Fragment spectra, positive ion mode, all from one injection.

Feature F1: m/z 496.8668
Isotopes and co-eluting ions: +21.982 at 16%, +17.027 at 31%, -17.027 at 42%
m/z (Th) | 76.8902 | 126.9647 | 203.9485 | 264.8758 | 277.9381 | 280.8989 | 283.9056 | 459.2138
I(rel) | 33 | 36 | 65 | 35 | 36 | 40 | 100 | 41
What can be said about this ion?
Likely inorganic or metal-containing ion. Confidence 0.65. tR 758 s. CE 35.

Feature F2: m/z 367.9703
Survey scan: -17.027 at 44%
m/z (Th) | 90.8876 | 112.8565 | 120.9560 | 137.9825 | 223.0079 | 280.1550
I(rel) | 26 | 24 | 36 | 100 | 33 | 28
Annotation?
Likely inorganic or metal-containing ion. Confidence 0.65. tR 759 s. CE 35.

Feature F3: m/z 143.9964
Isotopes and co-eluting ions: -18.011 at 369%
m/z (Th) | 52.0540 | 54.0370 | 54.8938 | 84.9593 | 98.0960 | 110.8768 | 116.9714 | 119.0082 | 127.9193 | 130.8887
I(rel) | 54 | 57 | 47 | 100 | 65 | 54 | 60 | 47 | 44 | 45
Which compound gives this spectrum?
Likely inorganic or metal-containing ion. Confidence 0.65. tR 760 s. CE 35.

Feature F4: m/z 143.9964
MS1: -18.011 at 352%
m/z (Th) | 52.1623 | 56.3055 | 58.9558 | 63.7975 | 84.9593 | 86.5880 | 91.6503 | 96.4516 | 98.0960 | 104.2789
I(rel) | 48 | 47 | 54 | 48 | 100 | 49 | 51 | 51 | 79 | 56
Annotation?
Likely inorganic or metal-containing ion. This scan alone may not settle the call. Confidence 0.78. tR 773 s. CE 35.

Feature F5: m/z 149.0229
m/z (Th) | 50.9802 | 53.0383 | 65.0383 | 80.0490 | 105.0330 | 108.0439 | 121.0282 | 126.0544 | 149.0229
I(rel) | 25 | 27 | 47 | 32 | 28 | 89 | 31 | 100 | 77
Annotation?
Composition C8H5O3+; not identified further. The spectrum may be mixed. tR 768 s. CE 35.

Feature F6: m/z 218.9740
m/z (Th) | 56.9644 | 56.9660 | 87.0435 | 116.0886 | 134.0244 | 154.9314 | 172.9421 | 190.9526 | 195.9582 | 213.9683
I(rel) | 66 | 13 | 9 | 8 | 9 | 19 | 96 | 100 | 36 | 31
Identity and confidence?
Likely inorganic or metal-containing ion. Confidence 0.80. tR 765 s. CE 35.

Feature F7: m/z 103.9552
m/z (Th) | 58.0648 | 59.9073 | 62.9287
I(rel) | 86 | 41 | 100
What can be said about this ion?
Likely inorganic or metal-containing ion. This scan alone may not settle the call. Confidence 0.78. tR 772 s. CE 35.

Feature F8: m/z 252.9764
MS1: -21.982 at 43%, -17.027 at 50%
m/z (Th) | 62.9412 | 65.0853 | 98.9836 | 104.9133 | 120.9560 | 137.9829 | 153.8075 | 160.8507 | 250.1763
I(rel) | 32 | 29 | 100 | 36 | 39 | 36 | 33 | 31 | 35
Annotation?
Likely inorganic or metal-containing ion. Confidence 0.65. tR 760 s. CE 35.

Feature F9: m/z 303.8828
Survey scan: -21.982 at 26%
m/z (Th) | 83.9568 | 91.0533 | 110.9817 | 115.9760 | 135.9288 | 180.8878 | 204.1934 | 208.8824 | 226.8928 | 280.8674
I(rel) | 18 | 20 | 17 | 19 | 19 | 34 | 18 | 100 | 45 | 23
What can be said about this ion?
Likely inorganic or metal-containing ion. Confidence 0.80. tR 774 s. CE 35.

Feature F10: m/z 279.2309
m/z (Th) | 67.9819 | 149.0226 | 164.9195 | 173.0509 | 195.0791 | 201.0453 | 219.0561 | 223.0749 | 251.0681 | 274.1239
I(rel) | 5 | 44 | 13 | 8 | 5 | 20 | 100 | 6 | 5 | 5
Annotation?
Tentative composition C18H31O2+. Another ion of the same compound would help confirm this. Much of the strong signal is not assigned to this ion. The spectrum may be mixed. tR 775 s. CE 35.

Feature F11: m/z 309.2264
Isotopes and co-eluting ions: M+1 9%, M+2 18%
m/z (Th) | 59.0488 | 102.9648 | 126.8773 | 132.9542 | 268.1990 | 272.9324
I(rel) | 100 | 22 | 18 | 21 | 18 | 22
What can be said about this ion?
[M+H]+ of C15H32O6; best candidate, uncertain: PPG (5), CC(O)COC(C)COC(C)COC(C)COC(C)CO. This scan alone may not settle the call. Confidence 0.51. tR 754 s. CE 35.
Possible structures for C15H32O6 [M+H]+ (probability): PPG (5), CC(O)COC(C)COC(C)COC(C)COC(C)CO, p=0.51; none of these, p=0.49
Annotated peaks: 59.0488 = C3H7O+

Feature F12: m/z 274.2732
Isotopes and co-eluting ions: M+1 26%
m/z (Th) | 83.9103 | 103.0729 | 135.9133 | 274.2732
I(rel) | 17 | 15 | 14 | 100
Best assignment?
Tentative composition C16H36NO2+. This scan alone may not settle the call. tR 752 s. CE 35.

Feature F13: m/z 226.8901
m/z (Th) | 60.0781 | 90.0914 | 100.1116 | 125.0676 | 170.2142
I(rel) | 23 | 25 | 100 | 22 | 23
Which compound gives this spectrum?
Formula: undetermined. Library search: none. The spectrum may be mixed. tR 772 s. CE 35.

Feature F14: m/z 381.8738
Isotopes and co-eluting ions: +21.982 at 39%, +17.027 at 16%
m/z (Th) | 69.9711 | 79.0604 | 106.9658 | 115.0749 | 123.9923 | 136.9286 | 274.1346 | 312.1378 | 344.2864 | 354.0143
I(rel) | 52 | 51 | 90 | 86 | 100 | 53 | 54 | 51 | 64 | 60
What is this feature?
Likely inorganic or metal-containing ion. This scan alone may not settle the call. Confidence 0.78. tR 754 s. CE 35.

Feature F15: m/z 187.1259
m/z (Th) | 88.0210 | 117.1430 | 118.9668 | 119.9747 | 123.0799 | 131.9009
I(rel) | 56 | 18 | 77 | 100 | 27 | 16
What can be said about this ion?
Composition C9H19N2S+; not identified further. This scan alone may not settle the call. Much of the strong signal is not assigned to this ion. The spectrum may be mixed. tR 771 s. CE 35.

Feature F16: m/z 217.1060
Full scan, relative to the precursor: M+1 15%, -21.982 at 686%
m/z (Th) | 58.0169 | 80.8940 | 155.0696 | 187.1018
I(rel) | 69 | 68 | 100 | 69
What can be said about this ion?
Tentative composition C10H17O5+. This scan alone may not settle the call. Much of the strong signal is not assigned to this ion. tR 752 s. CE 35.

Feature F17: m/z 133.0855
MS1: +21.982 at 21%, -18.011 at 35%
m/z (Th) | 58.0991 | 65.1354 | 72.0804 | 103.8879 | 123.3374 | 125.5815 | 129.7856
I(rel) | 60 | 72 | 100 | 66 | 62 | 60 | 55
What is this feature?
Composition C6H13O3+; not identified further. This scan alone may not settle the call. Much of the strong signal is not assigned to this ion. tR 772 s. CE 35.

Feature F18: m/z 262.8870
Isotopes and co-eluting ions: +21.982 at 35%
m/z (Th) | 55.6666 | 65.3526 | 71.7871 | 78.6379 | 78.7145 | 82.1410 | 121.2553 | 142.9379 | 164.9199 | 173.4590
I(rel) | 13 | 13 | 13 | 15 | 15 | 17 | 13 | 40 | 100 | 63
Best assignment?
Likely inorganic or metal-containing ion. This scan alone may not settle the call. Confidence 0.78. tR 770 s. CE 35.

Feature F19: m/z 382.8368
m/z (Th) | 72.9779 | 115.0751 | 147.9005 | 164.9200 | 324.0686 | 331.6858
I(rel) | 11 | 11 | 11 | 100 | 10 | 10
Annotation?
Likely inorganic or metal-containing ion. Confidence 0.65. tR 762 s. CE 35.

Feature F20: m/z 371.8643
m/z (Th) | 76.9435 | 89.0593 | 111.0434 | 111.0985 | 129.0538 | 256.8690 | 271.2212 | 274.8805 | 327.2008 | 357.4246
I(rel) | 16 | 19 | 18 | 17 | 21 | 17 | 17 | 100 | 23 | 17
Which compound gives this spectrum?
Formula: undetermined. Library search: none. The spectrum may be mixed. tR 758 s. CE 35.

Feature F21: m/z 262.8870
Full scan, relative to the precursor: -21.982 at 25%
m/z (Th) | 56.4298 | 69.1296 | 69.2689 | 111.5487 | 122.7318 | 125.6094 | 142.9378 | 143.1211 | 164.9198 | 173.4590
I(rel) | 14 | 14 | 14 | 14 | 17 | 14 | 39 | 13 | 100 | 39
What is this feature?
Likely inorganic or metal-containing ion. This scan alone may not settle the call. Confidence 0.78. tR 757 s. CE 35.

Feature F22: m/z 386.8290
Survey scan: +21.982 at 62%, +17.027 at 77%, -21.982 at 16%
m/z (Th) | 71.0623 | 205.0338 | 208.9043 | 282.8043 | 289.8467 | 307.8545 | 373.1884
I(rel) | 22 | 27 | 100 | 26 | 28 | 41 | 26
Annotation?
Likely inorganic or metal-containing ion. Confidence 0.65. tR 761 s. CE 35.

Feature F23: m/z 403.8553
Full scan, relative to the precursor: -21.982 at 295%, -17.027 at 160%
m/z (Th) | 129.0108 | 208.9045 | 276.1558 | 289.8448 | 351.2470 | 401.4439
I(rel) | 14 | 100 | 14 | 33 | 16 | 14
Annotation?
Likely inorganic or metal-containing ion. This scan alone may not settle the call. Confidence 0.78. tR 761 s. CE 35.

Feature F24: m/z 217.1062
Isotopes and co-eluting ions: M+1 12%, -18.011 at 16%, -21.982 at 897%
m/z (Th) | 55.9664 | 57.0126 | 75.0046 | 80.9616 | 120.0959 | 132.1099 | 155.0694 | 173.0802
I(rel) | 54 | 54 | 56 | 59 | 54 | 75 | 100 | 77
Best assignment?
Tentative composition C10H17O5+. This scan alone may not settle the call. Much of the strong signal is not assigned to this ion. tR 776 s. CE 35.

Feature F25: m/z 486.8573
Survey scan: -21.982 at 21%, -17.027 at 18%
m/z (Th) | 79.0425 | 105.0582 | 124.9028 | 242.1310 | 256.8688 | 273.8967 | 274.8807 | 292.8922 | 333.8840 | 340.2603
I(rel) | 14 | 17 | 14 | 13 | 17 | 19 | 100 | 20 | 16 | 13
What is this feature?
Likely inorganic or metal-containing ion. Confidence 0.80. tR 759 s. CE 35.

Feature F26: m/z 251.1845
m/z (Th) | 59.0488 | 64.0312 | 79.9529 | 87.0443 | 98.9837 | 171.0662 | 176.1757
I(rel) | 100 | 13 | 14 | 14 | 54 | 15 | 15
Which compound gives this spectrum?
[M+H]+ of C12H26O5; best candidate, uncertain: Tetrapropylene glycol, CC(O)COC(C)COC(C)COC(C)CO. This scan alone may not settle the call. Confidence 0.65. tR 773 s. CE 35.
Possible structures for C12H26O5 [M+H]+ (probability): Tetrapropylene glycol, CC(O)COC(C)COC(C)COC(C)CO, p=0.65; CC(O)COC(C)COCC(C)OCC(C)O, p=0.05; none of these, p=0.30
Annotated peaks: 59.0488 = C3H7O+ (loss of C9H20O4); 64.0312 = C5H4+•; 87.0443 = C4H7O2+ (loss of C8H20O3)

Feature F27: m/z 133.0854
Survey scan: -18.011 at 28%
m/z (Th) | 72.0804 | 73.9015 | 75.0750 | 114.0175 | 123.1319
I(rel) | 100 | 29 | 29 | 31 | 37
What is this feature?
Likely formula C6H12O3 ([M+H]+, ion C6H13O3+). Much of the strong signal is not assigned to this ion. tR 775 s. CE 35.

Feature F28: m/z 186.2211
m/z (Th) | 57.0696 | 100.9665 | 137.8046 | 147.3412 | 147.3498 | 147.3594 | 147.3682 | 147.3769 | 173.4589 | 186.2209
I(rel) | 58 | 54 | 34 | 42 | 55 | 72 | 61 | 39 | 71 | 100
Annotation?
Composition C12H28N+; not identified further. Much of the strong signal is not assigned to this ion. tR 776 s. CE 35.

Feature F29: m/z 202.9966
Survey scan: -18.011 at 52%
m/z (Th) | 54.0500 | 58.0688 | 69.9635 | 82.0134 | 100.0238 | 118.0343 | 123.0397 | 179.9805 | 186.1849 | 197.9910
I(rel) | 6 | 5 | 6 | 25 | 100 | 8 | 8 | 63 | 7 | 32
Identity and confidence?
Reads as magnesium adduct ion (MgC4H7N2O4S+). Confidence 0.50. tR 776 s. CE 35.

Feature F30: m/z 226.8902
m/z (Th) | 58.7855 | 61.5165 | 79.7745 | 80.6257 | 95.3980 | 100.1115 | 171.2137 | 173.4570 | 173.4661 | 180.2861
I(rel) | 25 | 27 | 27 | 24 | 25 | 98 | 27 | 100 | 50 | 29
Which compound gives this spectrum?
Likely inorganic or metal-containing ion. This scan alone may not settle the call. Confidence 0.78. The spectrum may be mixed. tR 752 s. CE 35.

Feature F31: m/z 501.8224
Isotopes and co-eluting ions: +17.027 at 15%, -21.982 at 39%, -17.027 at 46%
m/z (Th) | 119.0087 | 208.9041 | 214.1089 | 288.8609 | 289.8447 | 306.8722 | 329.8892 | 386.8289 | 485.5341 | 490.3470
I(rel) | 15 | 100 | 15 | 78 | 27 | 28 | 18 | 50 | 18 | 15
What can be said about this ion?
Likely inorganic or metal-containing ion. Confidence 0.80. tR 758 s. CE 35.

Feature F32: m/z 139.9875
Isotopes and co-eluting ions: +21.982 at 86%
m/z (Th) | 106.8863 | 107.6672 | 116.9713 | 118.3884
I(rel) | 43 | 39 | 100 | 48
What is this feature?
Likely inorganic or metal-containing ion. This scan alone may not settle the call. Confidence 0.78. tR 768 s. CE 35.

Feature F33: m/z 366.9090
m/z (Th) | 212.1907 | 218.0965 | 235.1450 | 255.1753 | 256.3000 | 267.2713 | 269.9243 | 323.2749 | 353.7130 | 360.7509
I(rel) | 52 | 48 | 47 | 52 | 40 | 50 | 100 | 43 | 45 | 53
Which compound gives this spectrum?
Likely inorganic or metal-containing ion. This scan alone may not settle the call. Confidence 0.78. tR 755 s. CE 35.

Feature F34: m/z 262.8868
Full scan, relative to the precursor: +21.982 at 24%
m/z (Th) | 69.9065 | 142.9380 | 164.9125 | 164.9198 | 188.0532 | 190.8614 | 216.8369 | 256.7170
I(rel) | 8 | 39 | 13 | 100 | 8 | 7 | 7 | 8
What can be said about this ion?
Likely inorganic or metal-containing ion. This scan alone may not settle the call. Confidence 0.78. tR 754 s. CE 35.

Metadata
Sample origin: Homo sapiens
Instrument: Obitrap ID-X Tribrid
Clinical group: deceased body donor
Time: 2-10 days (fresh, pre-placement)
Method: HILIC, positive ESI, metabolomics
Material: tibial bone
Decomposition stage: Fresh
Title: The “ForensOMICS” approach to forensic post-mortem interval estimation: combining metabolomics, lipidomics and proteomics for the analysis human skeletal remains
